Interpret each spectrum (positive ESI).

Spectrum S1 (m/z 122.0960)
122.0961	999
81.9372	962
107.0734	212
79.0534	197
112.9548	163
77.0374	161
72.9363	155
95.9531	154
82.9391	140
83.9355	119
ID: Precursor loses C2H7N to 77.0374. C8H12N+; most likely C8H11N as [M+H]+. No structure assigned. Some main peaks are unassigned, so the spectrum may be mixed. Observed at 8.5 min.

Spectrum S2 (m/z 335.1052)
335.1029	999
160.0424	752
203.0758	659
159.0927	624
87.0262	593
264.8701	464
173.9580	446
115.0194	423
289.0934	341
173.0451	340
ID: C16H19N2O4S+; most likely C16H18N2O4S as [M+H]+. No structure assigned. Observed at 8.5 min.

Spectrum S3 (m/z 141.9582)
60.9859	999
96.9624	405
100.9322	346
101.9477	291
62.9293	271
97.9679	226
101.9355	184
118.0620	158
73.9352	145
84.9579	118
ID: Likely inorganic or metal-containing ion. Estimated probability 0.65. Observed at 8.5 min.

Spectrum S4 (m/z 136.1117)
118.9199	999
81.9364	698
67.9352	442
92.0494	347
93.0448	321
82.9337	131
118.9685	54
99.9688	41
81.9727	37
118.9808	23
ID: Best ion formula, uncertain: C9H14N+. Some main peaks are unassigned, so the spectrum may be mixed. Observed at 8.2 min.

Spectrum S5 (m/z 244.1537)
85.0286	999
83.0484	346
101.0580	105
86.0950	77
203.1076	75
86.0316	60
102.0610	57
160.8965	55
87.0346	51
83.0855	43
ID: Ion formula C12H22NO4+; adduct and structure open. A better scan would help confirm this. Estimated probability 0.96. Observed at 8.4 min.

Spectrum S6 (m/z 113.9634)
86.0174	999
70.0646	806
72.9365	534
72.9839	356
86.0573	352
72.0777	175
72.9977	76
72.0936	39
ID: Likely inorganic or metal-containing ion. A better scan would help confirm this. Estimated probability 0.69. Observed at 8.7 min.

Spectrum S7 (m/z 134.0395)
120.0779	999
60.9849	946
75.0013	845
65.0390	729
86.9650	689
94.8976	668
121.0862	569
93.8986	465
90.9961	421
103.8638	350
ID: Not annotated. Observed at 8.6 min.

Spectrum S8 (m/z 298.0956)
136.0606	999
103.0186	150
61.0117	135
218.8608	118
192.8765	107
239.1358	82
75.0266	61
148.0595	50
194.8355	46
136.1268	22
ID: [M+H]+ of C11H15N5O3S; best candidate, uncertain: 5'-methylthioadenosine, CSCC1OC(n2cnc3c(N)ncnc32)C(O)C1O. Likely class: 5'-deoxyribonucleosides. A better scan would help confirm this. Estimated probability 0.50. Observed at 8.4 min.
Chance of each structure for C11H15N5O3S [M+H]+: 5'-methylthioadenosine, CSCC1OC(n2cnc3c(N)ncnc32)C(O)C1O 0.50; none of these 0.50

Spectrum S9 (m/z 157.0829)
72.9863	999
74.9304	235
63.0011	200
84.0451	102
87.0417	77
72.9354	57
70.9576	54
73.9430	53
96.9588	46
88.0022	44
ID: Likely inorganic or metal-containing ion. Estimated probability 0.80. Observed at 8.5 min.

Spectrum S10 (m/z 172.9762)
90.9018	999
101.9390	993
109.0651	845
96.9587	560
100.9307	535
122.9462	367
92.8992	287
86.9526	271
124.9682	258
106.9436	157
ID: Likely inorganic or metal-containing ion. Estimated probability 0.65. Observed at 8.6 min.

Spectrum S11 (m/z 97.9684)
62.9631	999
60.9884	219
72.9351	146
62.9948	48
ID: Likely inorganic or metal-containing ion. Estimated probability 0.65. Observed at 8.5 min.

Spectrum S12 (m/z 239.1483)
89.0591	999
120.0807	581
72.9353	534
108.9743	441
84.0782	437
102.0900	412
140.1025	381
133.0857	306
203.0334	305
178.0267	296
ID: The ion at 120.0807 would be the monomer if this is a proton-bound dimer. Observed at 8.7 min.

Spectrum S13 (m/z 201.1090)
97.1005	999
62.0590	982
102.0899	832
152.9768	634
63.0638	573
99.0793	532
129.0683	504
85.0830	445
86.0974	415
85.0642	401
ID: Unknown. Observed at 8.8 min.

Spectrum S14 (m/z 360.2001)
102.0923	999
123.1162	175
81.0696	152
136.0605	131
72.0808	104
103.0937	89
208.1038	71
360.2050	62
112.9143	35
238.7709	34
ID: Best ion formula, uncertain: C17H30NO7+. A better scan would help confirm this. Observed at 8.6 min.

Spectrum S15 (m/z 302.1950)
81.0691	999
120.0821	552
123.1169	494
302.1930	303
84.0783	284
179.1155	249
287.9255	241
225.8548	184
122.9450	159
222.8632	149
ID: C15H28NO5+; most likely C15H27NO5 as [M+H]+. No structure assigned. A better scan would help confirm this. Estimated probability 0.74. Observed at 8.7 min.
Chance of each structure for C15H27NO5 [M+H]+: CC1(C)CC(OC(=O)CCC(=O)O)CC(C)(C)N1CCO 0.15; CCON1C(C)(C)CC(OC(=O)CCC(=O)O)CC1(C)C 0.03; none of these 0.82

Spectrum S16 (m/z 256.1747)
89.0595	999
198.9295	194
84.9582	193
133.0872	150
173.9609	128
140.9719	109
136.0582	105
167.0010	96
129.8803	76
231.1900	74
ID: [M+NH4]+ of C10H22O6; best candidate, uncertain: pentaethylene glycol, OCCOCCOCCOCCOCCO. A better scan would help confirm this. Estimated probability 0.53. Observed at 8.5 min.
Chance of each structure for C10H22O6 [M+NH4]+: pentaethylene glycol, OCCOCCOCCOCCOCCO 0.53; none of these 0.47

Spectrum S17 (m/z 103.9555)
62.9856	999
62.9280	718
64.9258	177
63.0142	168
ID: Likely inorganic or metal-containing ion. Estimated probability 0.65. Observed at 8.8 min.

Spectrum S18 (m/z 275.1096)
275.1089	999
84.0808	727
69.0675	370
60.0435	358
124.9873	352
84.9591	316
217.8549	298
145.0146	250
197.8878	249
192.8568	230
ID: No annotation. Observed at 8.7 min.

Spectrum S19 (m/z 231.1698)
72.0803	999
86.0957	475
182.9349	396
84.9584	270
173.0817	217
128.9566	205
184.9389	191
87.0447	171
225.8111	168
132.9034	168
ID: C11H23N2O3+; most likely C11H22N2O3 as [M+H]+. No structure assigned. Some main peaks are unassigned, so the spectrum may be mixed. Observed at 8.5 min.

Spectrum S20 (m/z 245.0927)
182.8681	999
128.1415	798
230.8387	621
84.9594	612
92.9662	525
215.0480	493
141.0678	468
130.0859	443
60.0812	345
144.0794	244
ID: No confident match or formula. Observed at 8.8 min.

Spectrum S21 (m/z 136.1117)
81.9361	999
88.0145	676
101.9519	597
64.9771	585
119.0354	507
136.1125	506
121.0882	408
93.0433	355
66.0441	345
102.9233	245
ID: Best ion formula, uncertain: C9H14N+. Some main peaks are unassigned, so the spectrum may be mixed. Observed at 8.7 min.

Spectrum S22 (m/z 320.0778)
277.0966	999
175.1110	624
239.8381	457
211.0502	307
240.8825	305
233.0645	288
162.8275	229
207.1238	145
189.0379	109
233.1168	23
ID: Ion formula C11H15N5NaO3S+; adduct and structure open. Another ion of the same compound would help confirm this. Some main peaks are unassigned, so the spectrum may be mixed. Observed at 8.3 min.

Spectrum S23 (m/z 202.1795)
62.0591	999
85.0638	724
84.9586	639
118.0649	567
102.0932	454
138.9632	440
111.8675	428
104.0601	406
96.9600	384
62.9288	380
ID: [M+H]+ of C11H23NO2; best candidate, uncertain: 4-Hydroxy-1-(2-hydroxyethyl)-2,2,6,6-tetramethylpiperidine, CC1(C)CC(O)CC(C)(C)N1CCO. Some main peaks are unassigned, so the spectrum may be mixed. Observed at 8.5 min.

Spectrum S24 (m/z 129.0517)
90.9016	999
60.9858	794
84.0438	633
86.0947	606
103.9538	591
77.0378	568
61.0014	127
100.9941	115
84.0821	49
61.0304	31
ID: No annotation. Observed at 8.6 min.

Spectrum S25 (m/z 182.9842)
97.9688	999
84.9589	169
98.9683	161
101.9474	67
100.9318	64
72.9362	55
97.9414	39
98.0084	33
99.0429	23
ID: Likely inorganic or metal-containing ion. Estimated probability 0.80. Observed at 8.7 min.

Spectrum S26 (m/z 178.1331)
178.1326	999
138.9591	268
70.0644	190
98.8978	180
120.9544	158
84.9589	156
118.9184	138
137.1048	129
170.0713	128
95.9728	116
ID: Not annotated. Observed at 8.4 min.

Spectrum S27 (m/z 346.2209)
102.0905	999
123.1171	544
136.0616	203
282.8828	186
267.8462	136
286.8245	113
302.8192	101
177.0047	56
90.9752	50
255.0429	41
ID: C17H32NO6+; most likely C17H31NO6 as [M+H]+. No structure assigned. A better scan would help confirm this. Estimated probability 0.81. Observed at 8.4 min.
Chance of each structure for C17H31NO6 [M+H]+: CC1(C)CC(OC(=O)CCC(=O)OCCO)CC(C)(C)N1CCO (in silico) 0.13; CC1(C)CC(OCCOC(=O)CCC(=O)O)CC(C)(C)N1CCO (in silico) 0.04; none of these 0.83

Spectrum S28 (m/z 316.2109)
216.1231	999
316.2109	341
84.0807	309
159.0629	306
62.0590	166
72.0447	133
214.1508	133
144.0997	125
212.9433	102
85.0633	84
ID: C16H30NO5+; most likely C16H29NO5 as [M+H]+. No structure assigned. Estimated probability 0.84. Observed at 8.7 min.
Chance of each structure for C16H29NO5 [M+H]+: COC(=O)CCC(=O)OCCN1C(C)(C)CC(O)CC1(C)C 0.38; C=C(CC(=O)OC)OOCCN1C(C)(C)CC(O)CC1(C)C 0.20; none of these 0.42

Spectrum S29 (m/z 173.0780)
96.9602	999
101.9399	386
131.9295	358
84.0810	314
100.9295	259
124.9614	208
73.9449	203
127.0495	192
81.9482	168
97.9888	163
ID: Likely inorganic or metal-containing ion. A better scan would help confirm this. Estimated probability 0.78. Observed at 8.7 min.

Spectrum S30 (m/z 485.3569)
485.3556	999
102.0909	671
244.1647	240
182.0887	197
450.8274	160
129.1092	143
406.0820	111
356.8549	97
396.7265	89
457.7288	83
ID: Best ion formula, uncertain: C26H49N2O6+. A better scan would help confirm this. Estimated probability 0.79. Observed at 8.6 min.
Chance of each structure for C26H48N2O6 [M+H]+: CC(O)N1C(C)(C)CC(OC(=O)CCC(=O)OC2CC(C)(C)N(C(C)O)C(C)(C)C2)CC1(C)C 0.13; CC1(C)CC(OC(=O)CCC(=O)OC2CC(C)(C)N(CCO)C(C)(C)C2)CC(C)(C)N1CCO 0.12; CCON1C(C)(C)CC(OC(=O)CCC(=O)OC2CC(C)(C)N(OCC)C(C)(C)C2)CC1(C)C 0.08; CC(O)N1C(C)(C)CC(C(CC(=O)O)(C(=O)O)C2CC(C)(C)N(C(C)O)C(C)(C)C2)CC1(C)C 0.03; none of these 0.64

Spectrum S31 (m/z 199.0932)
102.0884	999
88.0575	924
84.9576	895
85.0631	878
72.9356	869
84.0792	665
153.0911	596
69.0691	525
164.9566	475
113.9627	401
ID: No annotation. Observed at 8.5 min.

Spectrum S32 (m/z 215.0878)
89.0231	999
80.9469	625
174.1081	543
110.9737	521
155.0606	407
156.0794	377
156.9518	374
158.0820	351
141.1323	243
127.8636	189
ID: Unassigned. Observed at 8.5 min.

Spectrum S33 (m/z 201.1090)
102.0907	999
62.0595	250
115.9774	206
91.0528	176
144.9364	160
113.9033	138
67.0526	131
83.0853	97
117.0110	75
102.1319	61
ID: Not annotated. Observed at 8.3 min.

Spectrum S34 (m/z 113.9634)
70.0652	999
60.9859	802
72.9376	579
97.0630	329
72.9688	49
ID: Likely inorganic or metal-containing ion. Estimated probability 0.80. Observed at 8.2 min.

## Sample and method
Organism or sample type: Homo sapiens
Mass spectrometer: 6540 Q-TOF LC/MS
Sample: treatment: anti-CD3/CD28 antibodies; time: 16 h; material: MAIT cells (CD161+ TCR Va7.2+), intracellular extract
Project: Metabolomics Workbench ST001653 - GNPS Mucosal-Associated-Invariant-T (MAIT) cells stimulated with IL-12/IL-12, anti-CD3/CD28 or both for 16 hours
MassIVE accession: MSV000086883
